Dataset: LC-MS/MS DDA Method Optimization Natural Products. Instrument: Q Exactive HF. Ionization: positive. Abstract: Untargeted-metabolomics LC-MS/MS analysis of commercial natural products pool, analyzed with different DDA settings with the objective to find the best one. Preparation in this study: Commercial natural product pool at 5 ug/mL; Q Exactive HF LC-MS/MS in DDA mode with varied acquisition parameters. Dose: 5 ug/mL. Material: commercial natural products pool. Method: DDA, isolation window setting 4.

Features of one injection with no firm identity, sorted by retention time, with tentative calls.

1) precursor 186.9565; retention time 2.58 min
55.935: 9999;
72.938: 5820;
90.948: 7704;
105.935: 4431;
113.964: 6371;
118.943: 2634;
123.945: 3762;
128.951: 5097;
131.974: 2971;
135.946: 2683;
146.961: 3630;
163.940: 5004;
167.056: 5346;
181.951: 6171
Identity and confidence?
Reads as inorganic or metal-containing ion. Estimated probability 0.80.

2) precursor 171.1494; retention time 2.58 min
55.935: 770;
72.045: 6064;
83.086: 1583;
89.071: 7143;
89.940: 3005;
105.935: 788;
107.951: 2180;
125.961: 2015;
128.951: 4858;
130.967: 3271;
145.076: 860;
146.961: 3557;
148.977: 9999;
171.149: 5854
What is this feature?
Best ion formula, uncertain: C9H19N2O+.

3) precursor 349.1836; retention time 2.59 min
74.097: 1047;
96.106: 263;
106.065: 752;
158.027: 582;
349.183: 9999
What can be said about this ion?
Best ion formula, uncertain: C14H30NaO8+. Another ion of the same compound would help confirm this.

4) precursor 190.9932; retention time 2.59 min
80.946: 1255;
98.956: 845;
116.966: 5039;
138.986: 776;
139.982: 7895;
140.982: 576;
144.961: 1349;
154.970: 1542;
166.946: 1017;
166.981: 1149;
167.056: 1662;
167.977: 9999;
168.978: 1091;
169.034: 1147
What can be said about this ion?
Reads as inorganic or metal-containing ion. Estimated probability 0.80.

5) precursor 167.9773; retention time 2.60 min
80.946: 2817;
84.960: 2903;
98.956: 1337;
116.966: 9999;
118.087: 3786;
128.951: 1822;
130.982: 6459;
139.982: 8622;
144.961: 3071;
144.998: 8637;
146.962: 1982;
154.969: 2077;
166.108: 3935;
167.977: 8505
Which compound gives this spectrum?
Reads as inorganic or metal-containing ion. Estimated probability 0.80.

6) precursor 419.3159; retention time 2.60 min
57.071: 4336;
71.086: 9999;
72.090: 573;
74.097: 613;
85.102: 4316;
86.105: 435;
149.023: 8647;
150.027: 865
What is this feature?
Likely formula C26H42O4 ([M+H]+, ion C26H43O4+). Class: Benzene and substituted derivatives. Estimated probability 0.98.
Ranked candidates for C26H42O4 [M+H]+: Diisononyl phthalate, CC(C)CCCCCCOC(=O)c1ccccc1C(=O)OCCCCCCC(C)C: 0.30 | Bis(3,5,5-trimethylhexyl) phthalate, CC(CCOC(=O)c1ccccc1C(=O)OCCC(C)CC(C)(C)C)CC(C)(C)C: 0.05 | bis(2,4-dimethylheptyl) benzene-1,2-dicarboxylate, CCCC(C)CC(C)COC(=O)c1ccccc1C(=O)OCC(C)CC(C)CCC: 0.03 | something else: 0.62

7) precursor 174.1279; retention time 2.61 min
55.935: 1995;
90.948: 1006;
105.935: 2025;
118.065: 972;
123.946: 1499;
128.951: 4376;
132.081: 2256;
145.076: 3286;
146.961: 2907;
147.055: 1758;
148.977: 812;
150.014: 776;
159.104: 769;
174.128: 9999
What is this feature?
Neutral losses: C3H6 to 132.081, C4H8 to 118.065. Best ion formula, uncertain: C12H16N+.

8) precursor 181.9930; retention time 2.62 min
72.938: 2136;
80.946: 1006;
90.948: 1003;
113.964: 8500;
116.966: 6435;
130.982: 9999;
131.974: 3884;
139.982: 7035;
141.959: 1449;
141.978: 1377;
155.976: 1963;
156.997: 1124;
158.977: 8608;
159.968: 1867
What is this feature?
Reads as inorganic or metal-containing ion. Estimated probability 0.80.

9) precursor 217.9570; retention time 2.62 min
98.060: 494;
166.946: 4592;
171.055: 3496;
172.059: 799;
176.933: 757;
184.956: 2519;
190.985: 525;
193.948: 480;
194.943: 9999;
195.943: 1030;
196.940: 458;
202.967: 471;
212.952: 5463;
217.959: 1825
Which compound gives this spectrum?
Reads as inorganic or metal-containing ion. Estimated probability 0.80.

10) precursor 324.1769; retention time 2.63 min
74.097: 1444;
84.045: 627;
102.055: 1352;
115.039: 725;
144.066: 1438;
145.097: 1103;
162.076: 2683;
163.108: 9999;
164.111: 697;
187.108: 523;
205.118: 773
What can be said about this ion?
Likely formula C12H25N3O7 ([M+H]+, ion C12H26N3O7+). Class: Organooxygen compounds. Estimated probability 0.98.
Ranked candidates for C12H25N3O7 [M+H]+: 4-O-(6-Amino-6-deoxy-glucopyranosyl)-2-deoxy-streptamine, NCC1OC(OC2C(N)CC(N)C(O)C2O)C(O)C(O)C1O: 0.27 | Paromamine, NC1CC(N)C(OC2OC(CO)C(O)C(O)C2N)C(O)C1O: 0.21 | Tobramycin, fragment AB or degraded, NC1CC(N)C(OC2OC(CO)C(O)C(N)C2O)C(O)C1O: 0.10 | something else: 0.42

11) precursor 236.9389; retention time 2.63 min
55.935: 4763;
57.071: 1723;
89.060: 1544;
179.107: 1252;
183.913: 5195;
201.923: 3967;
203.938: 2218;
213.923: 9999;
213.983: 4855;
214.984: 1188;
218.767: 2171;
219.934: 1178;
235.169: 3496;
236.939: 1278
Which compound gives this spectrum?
Reads as inorganic or metal-containing ion. Estimated probability 0.80.

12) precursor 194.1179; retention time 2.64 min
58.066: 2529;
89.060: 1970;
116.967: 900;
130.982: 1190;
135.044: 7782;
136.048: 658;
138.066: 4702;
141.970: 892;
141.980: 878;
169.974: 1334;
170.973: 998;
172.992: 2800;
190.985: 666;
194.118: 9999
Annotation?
Neutral losses: C3H9N to 135.044. Likely formula C11H15NO2 ([M+H]+, ion C11H16NO2+).

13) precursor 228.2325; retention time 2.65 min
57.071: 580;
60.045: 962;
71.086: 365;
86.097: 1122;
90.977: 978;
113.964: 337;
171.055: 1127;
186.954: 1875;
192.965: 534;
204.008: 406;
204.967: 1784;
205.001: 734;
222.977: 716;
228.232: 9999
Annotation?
Best ion formula, uncertain: C14H30NO+. A better scan would help confirm this.

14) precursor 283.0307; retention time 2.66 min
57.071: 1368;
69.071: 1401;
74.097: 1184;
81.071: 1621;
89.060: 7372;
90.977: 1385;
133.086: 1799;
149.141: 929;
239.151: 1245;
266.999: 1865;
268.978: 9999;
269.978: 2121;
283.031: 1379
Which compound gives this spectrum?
Unassigned.

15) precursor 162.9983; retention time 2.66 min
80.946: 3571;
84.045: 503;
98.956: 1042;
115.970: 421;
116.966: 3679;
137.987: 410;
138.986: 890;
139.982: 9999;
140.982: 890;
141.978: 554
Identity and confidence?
Reads as inorganic or metal-containing ion. Estimated probability 0.80.

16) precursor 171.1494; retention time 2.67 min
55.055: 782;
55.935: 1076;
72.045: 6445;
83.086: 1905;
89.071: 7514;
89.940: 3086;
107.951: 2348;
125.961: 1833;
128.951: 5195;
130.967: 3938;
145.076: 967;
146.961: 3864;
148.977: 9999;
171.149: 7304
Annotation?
Best ion formula, uncertain: C9H19N2O+.

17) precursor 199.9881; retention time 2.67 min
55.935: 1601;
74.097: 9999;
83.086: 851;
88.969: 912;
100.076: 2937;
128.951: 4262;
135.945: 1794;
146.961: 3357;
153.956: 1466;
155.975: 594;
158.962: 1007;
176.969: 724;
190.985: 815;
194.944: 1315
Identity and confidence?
Reads as inorganic or metal-containing ion. Estimated probability 0.80.

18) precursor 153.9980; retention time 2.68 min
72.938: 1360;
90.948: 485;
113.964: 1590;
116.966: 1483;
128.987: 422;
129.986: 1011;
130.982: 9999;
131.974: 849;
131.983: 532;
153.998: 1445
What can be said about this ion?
Reads as inorganic or metal-containing ion. Estimated probability 0.80.

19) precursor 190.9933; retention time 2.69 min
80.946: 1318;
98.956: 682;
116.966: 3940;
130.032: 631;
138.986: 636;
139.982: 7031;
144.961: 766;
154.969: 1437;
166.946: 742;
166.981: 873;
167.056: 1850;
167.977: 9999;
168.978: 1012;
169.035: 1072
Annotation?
Reads as inorganic or metal-containing ion. Estimated probability 0.80.

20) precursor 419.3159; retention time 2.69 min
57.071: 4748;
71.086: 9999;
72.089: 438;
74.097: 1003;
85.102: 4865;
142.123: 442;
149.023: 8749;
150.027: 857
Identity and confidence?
Likely formula C26H42O4 ([M+H]+, ion C26H43O4+). Class: Benzene and substituted derivatives. Estimated probability 0.98.
Ranked candidates for C26H42O4 [M+H]+: Diisononyl phthalate, CC(C)CCCCCCOC(=O)c1ccccc1C(=O)OCCCCCCC(C)C: 0.30 | Bis(3,5,5-trimethylhexyl) phthalate, CC(CCOC(=O)c1ccccc1C(=O)OCCC(C)CC(C)(C)C)CC(C)(C)C: 0.05 | bis(2,4-dimethylheptyl) benzene-1,2-dicarboxylate, CCCC(C)CC(C)COC(=O)c1ccccc1C(=O)OCC(C)CC(C)CCC: 0.03 | something else: 0.62

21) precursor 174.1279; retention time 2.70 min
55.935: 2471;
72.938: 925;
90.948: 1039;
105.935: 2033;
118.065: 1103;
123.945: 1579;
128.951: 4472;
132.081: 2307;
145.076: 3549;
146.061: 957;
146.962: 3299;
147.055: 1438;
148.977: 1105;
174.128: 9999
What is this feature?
Neutral losses: C3H6 to 132.081, C4H8 to 118.065. Best ion formula, uncertain: C12H16N+.

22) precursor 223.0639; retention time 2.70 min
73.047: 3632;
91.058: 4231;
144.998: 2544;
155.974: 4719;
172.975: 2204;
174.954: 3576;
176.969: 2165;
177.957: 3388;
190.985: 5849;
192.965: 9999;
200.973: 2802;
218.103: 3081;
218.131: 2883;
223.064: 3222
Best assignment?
No confident match or formula.

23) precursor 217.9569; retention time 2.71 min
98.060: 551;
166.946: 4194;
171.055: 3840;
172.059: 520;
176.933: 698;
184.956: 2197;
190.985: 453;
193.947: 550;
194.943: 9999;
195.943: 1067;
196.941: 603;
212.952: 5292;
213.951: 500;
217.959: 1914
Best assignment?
Reads as inorganic or metal-containing ion. Estimated probability 0.80.

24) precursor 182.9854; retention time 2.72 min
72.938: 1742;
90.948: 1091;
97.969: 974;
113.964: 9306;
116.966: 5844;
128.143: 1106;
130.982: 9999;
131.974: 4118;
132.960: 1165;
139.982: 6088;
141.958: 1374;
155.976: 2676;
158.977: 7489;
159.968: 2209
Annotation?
Reads as inorganic or metal-containing ion. Estimated probability 0.80.

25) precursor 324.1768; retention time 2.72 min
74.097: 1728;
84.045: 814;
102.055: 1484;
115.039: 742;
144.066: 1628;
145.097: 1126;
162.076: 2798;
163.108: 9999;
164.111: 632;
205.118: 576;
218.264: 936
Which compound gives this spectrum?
Likely formula C12H25N3O7 ([M+H]+, ion C12H26N3O7+). Class: Organooxygen compounds. Estimated probability 0.97.
Ranked candidates for C12H25N3O7 [M+H]+: 4-O-(6-Amino-6-deoxy-glucopyranosyl)-2-deoxy-streptamine, NCC1OC(OC2C(N)CC(N)C(O)C2O)C(O)C(O)C1O: 0.27 | Paromamine, NC1CC(N)C(OC2OC(CO)C(O)C(O)C2N)C(O)C1O: 0.21 | Tobramycin, fragment AB or degraded, NC1CC(N)C(OC2OC(CO)C(O)C(N)C2O)C(O)C1O: 0.10 | something else: 0.42

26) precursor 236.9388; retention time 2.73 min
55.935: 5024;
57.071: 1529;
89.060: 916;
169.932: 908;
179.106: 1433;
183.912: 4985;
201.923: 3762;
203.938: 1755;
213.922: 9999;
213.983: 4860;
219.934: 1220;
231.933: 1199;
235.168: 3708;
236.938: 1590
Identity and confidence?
Reads as inorganic or metal-containing ion. Estimated probability 0.80.

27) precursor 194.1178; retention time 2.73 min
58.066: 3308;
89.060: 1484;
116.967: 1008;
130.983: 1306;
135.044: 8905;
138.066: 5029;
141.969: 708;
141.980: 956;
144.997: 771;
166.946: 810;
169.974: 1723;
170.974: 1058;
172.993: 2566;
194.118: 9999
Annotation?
Neutral losses: C3H9N to 135.044. Likely formula C11H15NO2 ([M+H]+, ion C11H16NO2+). Estimated probability 0.85.

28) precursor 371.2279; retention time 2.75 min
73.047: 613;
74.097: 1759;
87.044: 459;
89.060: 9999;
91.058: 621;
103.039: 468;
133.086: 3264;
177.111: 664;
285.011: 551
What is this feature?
Likely Octaethylene glycol, OCCOCCOCCOCCOCCOCCOCCOCCO (C16H34O9, [M+H]+). Estimated probability 0.76.
Ranked candidates for C16H34O9 [M+H]+: Octaethylene glycol, OCCOCCOCCOCCOCCOCCOCCOCCO: 0.76 | something else: 0.24

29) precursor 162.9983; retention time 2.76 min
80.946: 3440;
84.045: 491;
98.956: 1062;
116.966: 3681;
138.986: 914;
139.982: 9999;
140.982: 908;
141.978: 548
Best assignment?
Reads as inorganic or metal-containing ion. Estimated probability 0.80.
